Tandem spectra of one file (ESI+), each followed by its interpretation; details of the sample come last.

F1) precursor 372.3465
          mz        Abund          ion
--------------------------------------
    109.1042           12
    111.1152           14     C8H15+
    123.1151           10     C9H15+
    157.1245           11
    183.1768           11
    228.1930           12 C13H26NO2+
    237.2198           12
    251.1628           20
    319.2993           31 C22H39O+ (2 H2O + NH3 lost)
    320.3058           13
    336.2848           11
    336.3245           25 C22H42NO+ (2 H2O lost)
    337.3075           30 C22H41O2+ (H2O + NH3 lost)
    338.3102           13
    343.2250           35
    354.3371          100 C22H44NO2+ (H2O lost)
    355.3188           37 C22H43O3+ (NH3 lost)
    356.3268           28
Interpretation: Ion formula probably C22H46NO3+. RT 387 s.

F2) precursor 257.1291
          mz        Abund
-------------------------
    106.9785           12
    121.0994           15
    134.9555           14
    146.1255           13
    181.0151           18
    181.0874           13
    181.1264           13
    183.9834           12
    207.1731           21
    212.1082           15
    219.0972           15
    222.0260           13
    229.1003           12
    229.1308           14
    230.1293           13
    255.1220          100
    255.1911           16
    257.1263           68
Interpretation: Ion formula probably C15H17N2O2+. This scan alone may not settle the call. Some main peaks are unassigned, so the spectrum may be mixed. RT 186 s.

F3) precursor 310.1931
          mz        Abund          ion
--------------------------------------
    121.0991           12
    135.1170           11    C10H15+
    136.1253           10
    147.1198           21
    175.1469           33    C13H19+
    192.1763           23   C13H22N+
    203.1785           10    C15H23+
    228.1513          100 C13H23ClN+ (C5H6O lost)
    229.1532           21
    230.1485           24
    273.2546           24
    274.2230           10
    274.2511           14
    277.2162           16
    278.2188           12
    291.2705           11
    308.2922           16
    310.1888           34
Interpretation: [M+H]+ of C18H28ClNO; probably Janthielamide, CC(C)=CC(=O)NCCC(C)C=CCC(C)C=CC=CCl or a near isomer. RT 409 s.
Chance of each structure for C18H28ClNO [M+H]+: Janthielamide, CC(C)=CC(=O)NCCC(C)C=CCC(C)C=CC=CCl: 0.80; not listed: 0.20

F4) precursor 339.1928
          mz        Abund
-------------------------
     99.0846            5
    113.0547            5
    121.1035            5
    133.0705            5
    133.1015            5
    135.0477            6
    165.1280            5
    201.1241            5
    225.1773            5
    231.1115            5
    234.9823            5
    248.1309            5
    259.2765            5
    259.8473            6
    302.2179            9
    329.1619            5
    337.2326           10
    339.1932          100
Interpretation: The ion is C20H28NaO3+. This ion alone may not settle the call. RT 385 s.

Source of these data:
Organism: Cyanobacteria
Acquired on: maXis
Preparation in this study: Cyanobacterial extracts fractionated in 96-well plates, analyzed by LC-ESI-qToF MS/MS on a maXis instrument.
Sample metadata: method: LC-ESI-qToF MS/MS, maXis
Data set: Cyanobacteria
Repository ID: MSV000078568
